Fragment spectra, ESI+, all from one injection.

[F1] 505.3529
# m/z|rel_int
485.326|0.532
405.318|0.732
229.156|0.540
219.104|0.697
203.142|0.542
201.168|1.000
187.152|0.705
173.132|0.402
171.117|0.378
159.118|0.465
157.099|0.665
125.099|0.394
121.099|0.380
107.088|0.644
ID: Best ion formula, uncertain: C30H49O6+. Much of the strong signal is not assigned to this ion. Retention time: 4.8 min.

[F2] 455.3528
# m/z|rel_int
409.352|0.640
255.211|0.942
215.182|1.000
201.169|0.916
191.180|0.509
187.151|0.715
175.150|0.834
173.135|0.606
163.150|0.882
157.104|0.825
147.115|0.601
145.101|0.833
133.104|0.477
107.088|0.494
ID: Ion formula C30H47O3+; adduct and structure open. Much of the strong signal is not assigned to this ion. Retention time: 5.6 min.

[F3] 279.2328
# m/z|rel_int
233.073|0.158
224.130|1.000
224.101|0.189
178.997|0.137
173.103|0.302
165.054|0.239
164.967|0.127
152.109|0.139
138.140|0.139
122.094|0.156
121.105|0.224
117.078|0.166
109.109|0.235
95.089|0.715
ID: Ion formula C18H31O2+; adduct and structure open. A better scan would help confirm this. Much of the strong signal is not assigned to this ion. Retention time: 6.0 min.

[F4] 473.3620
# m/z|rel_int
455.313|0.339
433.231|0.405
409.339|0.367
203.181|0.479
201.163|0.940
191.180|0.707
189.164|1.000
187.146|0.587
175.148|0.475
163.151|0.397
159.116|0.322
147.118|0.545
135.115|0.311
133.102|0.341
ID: Ion formula C30H49O4+; adduct and structure open. Retention time: 6.0 min.

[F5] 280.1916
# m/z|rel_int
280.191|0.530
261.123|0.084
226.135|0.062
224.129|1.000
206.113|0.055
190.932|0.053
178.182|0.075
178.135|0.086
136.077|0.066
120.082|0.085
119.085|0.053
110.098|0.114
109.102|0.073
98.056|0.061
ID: Best ion formula, uncertain: C16H26NO3+. Retention time: 6.0 min.
Annotated peaks: 109.102: C8H13+ | 119.085: C9H11+ | 120.082: C8H10N+ | 136.077: C8H10NO+ | 224.129: C12H18NO3+ (loss of C4H8) | 280.191: precursor

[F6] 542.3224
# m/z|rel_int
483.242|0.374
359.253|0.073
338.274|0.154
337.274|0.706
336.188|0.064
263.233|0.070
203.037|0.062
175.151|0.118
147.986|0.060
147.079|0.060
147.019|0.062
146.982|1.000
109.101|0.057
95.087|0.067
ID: A weak lead: LPC 18:2, C26H50NO7P, [M+Na]+. Retention time: 5.8 min.
Annotated peaks: 109.101: C8H13+ | 146.982: C2H5NaO4P+ | 147.019: C3H9NaO3P+ | 147.079: C10H11O+ | 263.233: C16H32NaO+ | 336.188: C13H32NNaO5P+ | 337.274: C21H37O3+ | 359.253: C21H36NaO3+

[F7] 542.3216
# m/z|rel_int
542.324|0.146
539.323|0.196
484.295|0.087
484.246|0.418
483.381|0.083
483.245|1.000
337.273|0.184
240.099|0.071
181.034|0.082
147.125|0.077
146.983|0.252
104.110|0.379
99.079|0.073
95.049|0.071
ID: Best ion formula, uncertain: C28H49NO7P+. Much of the strong signal is not assigned to this ion. Retention time: 5.9 min.

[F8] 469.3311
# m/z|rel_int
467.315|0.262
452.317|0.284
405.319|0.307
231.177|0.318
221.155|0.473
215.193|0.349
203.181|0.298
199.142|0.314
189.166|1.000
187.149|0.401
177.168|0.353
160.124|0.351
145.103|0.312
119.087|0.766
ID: Best ion formula, uncertain: C30H45O4+. Much of the strong signal is not assigned to this ion. Retention time: 6.3 min.

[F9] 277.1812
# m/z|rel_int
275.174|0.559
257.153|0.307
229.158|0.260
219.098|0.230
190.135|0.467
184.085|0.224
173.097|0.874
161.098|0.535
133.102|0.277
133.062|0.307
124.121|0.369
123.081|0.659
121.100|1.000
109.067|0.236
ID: Best ion formula, uncertain: C17H25O3+. A better scan would help confirm this. Much of the strong signal is not assigned to this ion. Retention time: 4.5 min.

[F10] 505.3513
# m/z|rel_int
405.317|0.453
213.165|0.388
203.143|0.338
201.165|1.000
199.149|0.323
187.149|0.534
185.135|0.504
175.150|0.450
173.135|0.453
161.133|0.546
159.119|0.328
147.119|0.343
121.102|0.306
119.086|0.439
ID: C30H49O6+; most likely C30H48O6 as [M+H]+. No structure assigned. Retention time: 4.9 min.
Annotated peaks: 119.086: C9H11+ | 121.102: C9H13+ | 161.133: C12H17+ | 187.149: C14H19+ | 199.149: C15H19+ | 203.143: C14H19O+ | 213.165: C16H21+

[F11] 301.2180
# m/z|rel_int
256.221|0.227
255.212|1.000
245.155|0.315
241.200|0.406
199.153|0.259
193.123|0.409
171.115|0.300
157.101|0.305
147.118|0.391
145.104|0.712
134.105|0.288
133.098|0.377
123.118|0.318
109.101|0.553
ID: Best ion formula, uncertain: C20H29O2+. Retention time: 6.1 min.

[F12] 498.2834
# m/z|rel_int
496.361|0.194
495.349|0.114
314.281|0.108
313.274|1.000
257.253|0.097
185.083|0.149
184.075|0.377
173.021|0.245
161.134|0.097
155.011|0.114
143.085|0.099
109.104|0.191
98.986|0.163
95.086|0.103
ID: A weak lead: LPS 16:0, C22H44NO9P, [M+H]+. Retention time: 5.9 min.
Annotated peaks: 95.086: C7H11+ | 143.085: C11H11+ | 155.011: C3H8O5P+ | 173.021: C3H10O6P+ | 184.075: C12H10NO+ | 313.274: C19H37O3+

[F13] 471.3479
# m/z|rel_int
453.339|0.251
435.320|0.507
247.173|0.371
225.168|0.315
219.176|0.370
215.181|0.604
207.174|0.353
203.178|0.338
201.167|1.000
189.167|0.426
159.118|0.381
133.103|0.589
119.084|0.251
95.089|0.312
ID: Ion formula C30H47O4+; adduct and structure open. Much of the strong signal is not assigned to this ion. Retention time: 6.1 min.

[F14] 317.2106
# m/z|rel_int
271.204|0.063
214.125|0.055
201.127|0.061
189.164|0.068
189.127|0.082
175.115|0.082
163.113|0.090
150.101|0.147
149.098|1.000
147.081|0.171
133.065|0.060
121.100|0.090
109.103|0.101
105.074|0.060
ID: C20H29O3+; most likely C20H28O3 as [M+H]+. No structure assigned. Much of the strong signal is not assigned to this ion. Retention time: 6.3 min.

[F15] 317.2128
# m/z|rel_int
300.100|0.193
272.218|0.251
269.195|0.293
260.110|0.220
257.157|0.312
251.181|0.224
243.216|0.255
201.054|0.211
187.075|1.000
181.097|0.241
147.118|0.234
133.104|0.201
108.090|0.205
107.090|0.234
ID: Ion formula C20H29O3+; adduct and structure open. A better scan would help confirm this. Much of the strong signal is not assigned to this ion. Retention time: 4.7 min.

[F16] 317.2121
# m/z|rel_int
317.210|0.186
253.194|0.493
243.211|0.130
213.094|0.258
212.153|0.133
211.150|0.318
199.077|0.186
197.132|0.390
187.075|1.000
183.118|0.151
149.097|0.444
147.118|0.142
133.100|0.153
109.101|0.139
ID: C20H29O3+; most likely C20H28O3 as [M+H]+. No structure assigned. Retention time: 4.7 min.
Annotated peaks: 109.101: C8H13+ | 133.100: C10H13+ | 147.118: C11H15+ | 149.097: C10H13O+ | 183.118: C14H15+ | 187.075: C12H11O2+ | 197.132: C15H17+ | 243.211: C18H27+ (loss of C2H2O3) | 253.194: C19H25+ (loss of CH2O2 + H2O) | 317.210: precursor

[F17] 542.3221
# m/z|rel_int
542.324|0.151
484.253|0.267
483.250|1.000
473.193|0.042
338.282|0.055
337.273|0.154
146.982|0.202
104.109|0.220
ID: C26H50NNaO7P+; most likely C26H50NO7P as [M+Na]+. No structure assigned. Likely class: Glycerophospholipids. Retention time: 5.8 min.
Annotated peaks: 146.982: C2H5NaO4P+ | 483.250: C23H41NaO7P+ (loss of C3H9N) | 542.324: precursor

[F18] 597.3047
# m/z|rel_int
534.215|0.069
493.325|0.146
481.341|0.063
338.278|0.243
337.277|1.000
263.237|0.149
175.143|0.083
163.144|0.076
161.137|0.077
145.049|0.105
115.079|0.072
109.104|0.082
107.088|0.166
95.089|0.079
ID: Best ion formula, uncertain: C27H50O12P+. Retention time: 5.5 min.

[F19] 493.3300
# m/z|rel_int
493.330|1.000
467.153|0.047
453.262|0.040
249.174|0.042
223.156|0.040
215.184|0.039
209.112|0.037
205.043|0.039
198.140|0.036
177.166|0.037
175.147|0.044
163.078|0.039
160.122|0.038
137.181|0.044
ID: Best ion formula, uncertain: C30H46NaO4+. Another ion of the same compound would help confirm this. Retention time: 6.2 min.

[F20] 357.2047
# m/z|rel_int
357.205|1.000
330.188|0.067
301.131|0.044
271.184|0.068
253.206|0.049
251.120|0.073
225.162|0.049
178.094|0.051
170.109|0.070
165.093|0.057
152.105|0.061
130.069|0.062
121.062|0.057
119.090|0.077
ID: Best ion formula, uncertain: C20H30NaO4+. Another ion of the same compound would help confirm this. Retention time: 5.3 min.

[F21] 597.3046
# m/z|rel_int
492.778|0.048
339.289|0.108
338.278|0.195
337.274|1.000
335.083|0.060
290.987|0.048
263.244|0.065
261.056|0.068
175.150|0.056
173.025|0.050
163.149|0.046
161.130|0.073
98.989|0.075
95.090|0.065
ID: A weak lead: LPI 18:2, C27H49O12P, [M+H]+. Retention time: 5.7 min.
Annotated peaks: 261.056: C17H9O3+ | 337.274: C21H37O3+ | 339.289: C21H39O3+

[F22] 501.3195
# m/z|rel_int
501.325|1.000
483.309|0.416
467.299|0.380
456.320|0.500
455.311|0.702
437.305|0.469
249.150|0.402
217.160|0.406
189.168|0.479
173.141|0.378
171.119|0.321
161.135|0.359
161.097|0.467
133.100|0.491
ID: Mass differences fit H2O to 483.309, CH2O2 to 455.311, CH2O2 + H2O to 437.305. No formula scored well. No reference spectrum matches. Retention time: 4.6 min.

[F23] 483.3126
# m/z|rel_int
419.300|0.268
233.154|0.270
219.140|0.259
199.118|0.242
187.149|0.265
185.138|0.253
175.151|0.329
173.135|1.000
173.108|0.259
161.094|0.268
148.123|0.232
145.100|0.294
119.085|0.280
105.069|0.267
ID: Ion formula C30H43O5+; adduct and structure open. A better scan would help confirm this. Much of the strong signal is not assigned to this ion. Retention time: 4.6 min.

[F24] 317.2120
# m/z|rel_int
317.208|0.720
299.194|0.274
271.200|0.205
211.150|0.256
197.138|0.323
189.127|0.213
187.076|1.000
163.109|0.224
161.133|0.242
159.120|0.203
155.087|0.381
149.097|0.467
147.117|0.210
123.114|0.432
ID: Best ion formula, uncertain: C20H29O3+. Retention time: 4.7 min.

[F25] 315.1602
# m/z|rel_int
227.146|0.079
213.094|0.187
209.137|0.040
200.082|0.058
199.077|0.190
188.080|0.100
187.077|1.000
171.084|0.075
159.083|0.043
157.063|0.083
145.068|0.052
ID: [M+H]+ of C19H22O4; best candidate, uncertain: CC(=O)c1ccc2c(c1)C(=O)CC1C(C)(C(=O)O)CCCC21C. Retention time: 4.7 min.
Possible structures for C19H22O4 [M+H]+ (probability): CC(=O)c1ccc2c(c1)C(=O)CC1C(C)(C(=O)O)CCCC21C, p=0.59 | none of these, p=0.41
Annotated peaks: 187.077: C12H11O2+ | 199.077: C13H11O2+

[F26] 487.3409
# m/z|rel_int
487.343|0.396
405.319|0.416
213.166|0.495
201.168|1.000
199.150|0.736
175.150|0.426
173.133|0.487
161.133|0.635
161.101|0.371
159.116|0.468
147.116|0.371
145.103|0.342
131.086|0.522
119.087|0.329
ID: Ion formula C30H47O5+; adduct and structure open. Retention time: 4.8 min.

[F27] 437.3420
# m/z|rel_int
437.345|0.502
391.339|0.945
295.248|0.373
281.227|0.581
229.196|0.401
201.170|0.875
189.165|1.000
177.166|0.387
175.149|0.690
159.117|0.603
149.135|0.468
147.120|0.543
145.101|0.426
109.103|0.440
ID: Mass differences fit CH2O2 to 391.339. Small ions: 159.117 C12H15+, 145.101 C11H13+. No formula scored well. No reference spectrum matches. Retention time: 6.1 min.

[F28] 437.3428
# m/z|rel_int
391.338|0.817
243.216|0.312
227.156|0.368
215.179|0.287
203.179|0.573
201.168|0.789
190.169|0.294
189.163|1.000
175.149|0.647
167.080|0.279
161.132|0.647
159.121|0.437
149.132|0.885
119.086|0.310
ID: Ion formula C30H45O2+; adduct and structure open. Retention time: 5.9 min.

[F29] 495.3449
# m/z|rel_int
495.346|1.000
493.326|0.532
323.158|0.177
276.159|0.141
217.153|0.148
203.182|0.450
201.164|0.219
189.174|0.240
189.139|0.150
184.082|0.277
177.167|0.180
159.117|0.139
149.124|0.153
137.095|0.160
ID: Ion formula C30H48NaO4+; adduct and structure open. Another ion of the same compound would help confirm this. Much of the strong signal is not assigned to this ion. Retention time: 6.2 min.

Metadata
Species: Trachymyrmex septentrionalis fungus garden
Acquired on: maXis
Sample: method: C18 UHPLC, maXis Q-TOF ESI; extract: DCM:MeOH 2:1; material: fungus garden
Dataset: 20180213 NSF FGA metadata MassIVE
Keywords: Fungus-growing Ants, Trachymyrmex septentrionalis
Accession: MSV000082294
